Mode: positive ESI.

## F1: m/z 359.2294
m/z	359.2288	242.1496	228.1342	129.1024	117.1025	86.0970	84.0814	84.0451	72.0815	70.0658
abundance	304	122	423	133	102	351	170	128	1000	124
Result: Fragments with one fitting formula: 129.1024 C6H13N2O+, 117.1025 C5H13N2O+, 86.0970 C5H12N+, 84.0814 C5H10N+. Commonly read as 86.0970 (leucine or isoleucine immonium), 84.0814 (lysine or pipecolate immonium), though other structures fit. Retention time: 115 s.

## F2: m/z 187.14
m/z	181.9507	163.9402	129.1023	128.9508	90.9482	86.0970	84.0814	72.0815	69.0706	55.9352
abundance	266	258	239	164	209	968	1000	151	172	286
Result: Unassigned. Retention time: 115 s.

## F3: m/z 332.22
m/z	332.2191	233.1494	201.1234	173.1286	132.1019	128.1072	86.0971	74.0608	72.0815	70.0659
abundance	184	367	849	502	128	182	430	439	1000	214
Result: Fragments with one fitting formula: 173.1286 C8H17N2O2+, 132.1019 C6H14NO2+, 128.1072 C7H14NO+. Retention time: 117 s.

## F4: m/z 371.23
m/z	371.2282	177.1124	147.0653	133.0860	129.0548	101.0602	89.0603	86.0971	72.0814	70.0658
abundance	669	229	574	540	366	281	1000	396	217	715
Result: Fragments with one fitting formula: 147.0653 C6H11O4+, 133.0860 C6H13O3+, 129.0548 C6H9O3+, 101.0602 C5H9O2+, 89.0603 C4H9O2+. Commonly read as 133.0860 (polyethylene glycol unit), 89.0603 (polyethylene glycol unit), though other structures fit. Retention time: 121 s.

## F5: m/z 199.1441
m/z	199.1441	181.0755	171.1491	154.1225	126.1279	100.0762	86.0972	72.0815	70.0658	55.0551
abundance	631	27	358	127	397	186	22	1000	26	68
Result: Fragments with one fitting formula: 171.1491 C9H19N2O+, 154.1225 C9H16NO+, 126.1279 C8H16N+, 100.0762 C5H10NO+. Retention time: 121 s.

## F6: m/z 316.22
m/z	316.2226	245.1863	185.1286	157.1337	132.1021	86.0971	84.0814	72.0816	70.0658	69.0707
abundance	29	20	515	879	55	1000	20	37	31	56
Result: Fragments with one fitting formula: 132.1021 C6H14NO2+. Retention time: 126 s.

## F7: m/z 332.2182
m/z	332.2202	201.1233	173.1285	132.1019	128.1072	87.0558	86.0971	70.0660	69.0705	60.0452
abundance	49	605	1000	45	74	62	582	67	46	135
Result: Fragments with one fitting formula: 173.1285 C8H17N2O2+, 128.1072 C7H14NO+, 87.0558 C3H7N2O+, 86.0971 C5H12N+. Commonly read as 86.0971 (leucine or isoleucine immonium), though other structures fit. Retention time: 126 s.

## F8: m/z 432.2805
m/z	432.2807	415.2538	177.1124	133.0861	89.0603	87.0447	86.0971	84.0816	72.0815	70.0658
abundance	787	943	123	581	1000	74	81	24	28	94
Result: Fragments with one fitting formula: 133.0861 C6H13O3+, 89.0603 C4H9O2+, 87.0447 C4H7O2+. Commonly read as 133.0861 (polyethylene glycol unit), 89.0603 (polyethylene glycol unit), though other structures fit. Retention time: 126 s.

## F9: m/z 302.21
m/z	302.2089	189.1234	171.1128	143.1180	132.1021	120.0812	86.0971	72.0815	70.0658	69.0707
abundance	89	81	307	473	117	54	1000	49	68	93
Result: Fragments with one fitting formula: 132.1021 C6H14NO2+, 120.0812 C8H10N+. Retention time: 127 s.

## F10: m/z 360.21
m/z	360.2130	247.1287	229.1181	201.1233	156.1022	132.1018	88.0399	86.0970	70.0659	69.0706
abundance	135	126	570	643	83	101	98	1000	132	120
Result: Fragments with one fitting formula: 156.1022 C8H14NO2+, 132.1018 C6H14NO2+, 88.0399 C3H6NO2+, 86.0970 C5H12N+. Commonly read as 86.0970 (leucine or isoleucine immonium), though other structures fit. Retention time: 128 s.

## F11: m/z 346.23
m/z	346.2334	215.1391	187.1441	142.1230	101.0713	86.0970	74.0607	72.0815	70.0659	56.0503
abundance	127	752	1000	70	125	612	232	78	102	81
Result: Fragments with one fitting formula: 142.1230 C8H16NO+, 101.0713 C4H9N2O+, 86.0970 C5H12N+. Commonly read as 86.0970 (leucine or isoleucine immonium), though other structures fit. Retention time: 129 s.

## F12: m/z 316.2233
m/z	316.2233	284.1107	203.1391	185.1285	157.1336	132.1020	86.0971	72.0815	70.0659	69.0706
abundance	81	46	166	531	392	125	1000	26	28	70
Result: Fragments with one fitting formula: 157.1336 C8H17N2O+, 132.1020 C6H14NO2+, 86.0971 C5H12N+. Commonly read as 86.0971 (leucine or isoleucine immonium), though other structures fit. Retention time: 130 s.

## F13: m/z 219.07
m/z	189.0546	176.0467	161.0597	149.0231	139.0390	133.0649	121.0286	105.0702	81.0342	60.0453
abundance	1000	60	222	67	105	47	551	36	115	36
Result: No annotation. Retention time: 130 s.

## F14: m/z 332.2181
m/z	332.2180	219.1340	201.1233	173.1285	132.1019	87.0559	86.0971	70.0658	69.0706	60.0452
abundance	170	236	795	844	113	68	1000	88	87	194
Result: Fragments with one fitting formula: 173.1285 C8H17N2O2+, 132.1019 C6H14NO2+, 87.0559 C3H7N2O+. Retention time: 130 s.

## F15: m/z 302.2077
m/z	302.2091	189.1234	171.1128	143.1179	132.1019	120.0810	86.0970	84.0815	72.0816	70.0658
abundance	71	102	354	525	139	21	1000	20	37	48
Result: Fragments with one fitting formula: 171.1128 C8H15N2O2+, 143.1179 C7H15N2O+, 132.1019 C6H14NO2+, 86.0970 C5H12N+. Commonly read as 86.0970 (leucine or isoleucine immonium), though other structures fit. Retention time: 131 s.

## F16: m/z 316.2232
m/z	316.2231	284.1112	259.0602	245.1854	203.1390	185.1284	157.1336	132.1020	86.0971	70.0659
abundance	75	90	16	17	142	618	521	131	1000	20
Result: Fragments with one fitting formula: 157.1336 C8H17N2O+, 132.1020 C6H14NO2+, 86.0971 C5H12N+. Commonly read as 86.0971 (leucine or isoleucine immonium), though other structures fit. Retention time: 132 s.

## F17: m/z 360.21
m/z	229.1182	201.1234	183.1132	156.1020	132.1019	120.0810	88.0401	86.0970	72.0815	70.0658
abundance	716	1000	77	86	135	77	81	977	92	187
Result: Fragments with one fitting formula: 156.1020 C8H14NO2+, 132.1019 C6H14NO2+, 120.0810 C8H10N+, 86.0970 C5H12N+. Commonly read as 86.0970 (leucine or isoleucine immonium), though other structures fit. Retention time: 133 s.

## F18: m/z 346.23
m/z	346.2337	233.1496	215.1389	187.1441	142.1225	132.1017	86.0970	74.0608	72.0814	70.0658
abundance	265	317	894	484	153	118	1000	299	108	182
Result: Fragments with one fitting formula: 142.1225 C8H16NO+, 132.1017 C6H14NO2+, 86.0970 C5H12N+. Commonly read as 86.0970 (leucine or isoleucine immonium), though other structures fit. Retention time: 134 s.

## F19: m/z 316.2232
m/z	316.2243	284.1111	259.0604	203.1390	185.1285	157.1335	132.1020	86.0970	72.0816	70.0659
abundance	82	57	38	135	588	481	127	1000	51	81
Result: Fragments with one fitting formula: 157.1335 C8H17N2O+, 132.1020 C6H14NO2+, 86.0970 C5H12N+. Commonly read as 86.0970 (leucine or isoleucine immonium), though other structures fit. Retention time: 134 s.

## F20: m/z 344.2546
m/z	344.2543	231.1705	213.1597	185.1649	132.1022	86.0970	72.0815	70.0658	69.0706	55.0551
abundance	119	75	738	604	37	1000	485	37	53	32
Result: Fragments with one fitting formula: 86.0970 C5H12N+. Commonly read as 86.0970 (leucine or isoleucine immonium), though other structures fit. Retention time: 135 s.

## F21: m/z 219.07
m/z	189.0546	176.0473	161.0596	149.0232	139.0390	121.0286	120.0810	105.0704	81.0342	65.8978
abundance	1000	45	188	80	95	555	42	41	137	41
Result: Not annotated. Retention time: 135 s.

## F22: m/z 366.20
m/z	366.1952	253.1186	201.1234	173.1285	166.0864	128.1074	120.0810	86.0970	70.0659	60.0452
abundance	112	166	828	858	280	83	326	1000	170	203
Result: Fragments with one fitting formula: 173.1285 C8H17N2O2+, 128.1074 C7H14NO+, 120.0810 C8H10N+, 86.0970 C5H12N+. Commonly read as 120.0810 (phenylalanine immonium), 86.0970 (leucine or isoleucine immonium), though other structures fit. Retention time: 135 s.

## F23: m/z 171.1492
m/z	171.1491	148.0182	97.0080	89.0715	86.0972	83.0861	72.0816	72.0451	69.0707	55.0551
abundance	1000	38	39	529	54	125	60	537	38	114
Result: Fragments with one fitting formula: 89.0715 C3H9N2O+, 83.0861 C6H11+. Retention time: 136 s.

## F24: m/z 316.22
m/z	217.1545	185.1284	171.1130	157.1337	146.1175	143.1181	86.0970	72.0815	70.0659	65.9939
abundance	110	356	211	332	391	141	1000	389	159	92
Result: Fragments with one fitting formula: 146.1175 C7H16NO2+, 86.0970 C5H12N+. Commonly read as 86.0970 (leucine or isoleucine immonium), though other structures fit. Retention time: 138 s.

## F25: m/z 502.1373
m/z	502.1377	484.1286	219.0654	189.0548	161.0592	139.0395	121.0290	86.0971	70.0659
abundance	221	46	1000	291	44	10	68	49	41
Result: No confident match or formula. Retention time: 140 s.

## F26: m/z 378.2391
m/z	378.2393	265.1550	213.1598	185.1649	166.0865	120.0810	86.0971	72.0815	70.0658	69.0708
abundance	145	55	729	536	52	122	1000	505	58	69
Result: Fragments with one fitting formula: 166.0865 C9H12NO2+, 120.0810 C8H10N+. Retention time: 141 s.

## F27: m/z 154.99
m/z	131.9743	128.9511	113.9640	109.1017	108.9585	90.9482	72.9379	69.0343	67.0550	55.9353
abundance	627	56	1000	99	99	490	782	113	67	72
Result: Reads as inorganic or metal-containing ion. Confidence 0.80. Retention time: 142 s.

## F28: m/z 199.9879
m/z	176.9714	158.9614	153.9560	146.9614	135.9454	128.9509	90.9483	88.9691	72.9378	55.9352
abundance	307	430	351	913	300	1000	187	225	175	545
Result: Reads as inorganic or metal-containing ion. Confidence 0.80. Retention time: 143 s.

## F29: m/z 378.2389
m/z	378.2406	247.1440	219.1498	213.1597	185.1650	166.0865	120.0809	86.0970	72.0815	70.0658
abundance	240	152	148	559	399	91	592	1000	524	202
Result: Fragments with one fitting formula: 166.0865 C9H12NO2+, 120.0809 C8H10N+, 86.0970 C5H12N+. Commonly read as 120.0809 (phenylalanine immonium), 86.0970 (leucine or isoleucine immonium), though other structures fit. Retention time: 143 s.

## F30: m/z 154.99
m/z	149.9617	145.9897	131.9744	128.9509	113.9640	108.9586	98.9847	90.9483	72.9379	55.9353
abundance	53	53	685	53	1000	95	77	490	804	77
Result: Reads as inorganic or metal-containing ion. Confidence 0.80. Retention time: 145 s.

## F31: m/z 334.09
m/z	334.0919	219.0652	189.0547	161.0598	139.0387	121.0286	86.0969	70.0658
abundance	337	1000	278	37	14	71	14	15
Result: Unassigned. Retention time: 146 s.

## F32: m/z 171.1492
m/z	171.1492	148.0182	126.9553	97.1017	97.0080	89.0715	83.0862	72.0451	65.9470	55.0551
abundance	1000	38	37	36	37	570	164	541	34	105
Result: Fragments with one fitting formula: 97.1017 C7H13+, 89.0715 C3H9N2O+. Retention time: 147 s.

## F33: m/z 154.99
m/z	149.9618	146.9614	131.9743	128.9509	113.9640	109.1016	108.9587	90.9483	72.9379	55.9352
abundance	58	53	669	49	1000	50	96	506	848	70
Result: Reads as inorganic or metal-containing ion. Confidence 0.80. Retention time: 147 s.

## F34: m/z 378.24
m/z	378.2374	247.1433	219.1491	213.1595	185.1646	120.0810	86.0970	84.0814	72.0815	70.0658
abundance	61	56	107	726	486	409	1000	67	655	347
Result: Fragments with one fitting formula: 120.0810 C8H10N+, 86.0970 C5H12N+, 84.0814 C5H10N+. Commonly read as 120.0810 (phenylalanine immonium), 86.0970 (leucine or isoleucine immonium), though other structures fit. Retention time: 148 s.

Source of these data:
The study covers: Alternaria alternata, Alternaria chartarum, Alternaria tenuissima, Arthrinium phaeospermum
Acquired on: Q Exactive Plus
Preparation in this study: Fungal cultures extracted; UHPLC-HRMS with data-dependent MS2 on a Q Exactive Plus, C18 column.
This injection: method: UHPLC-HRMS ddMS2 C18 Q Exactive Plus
Title: environmental fungi dataset 01
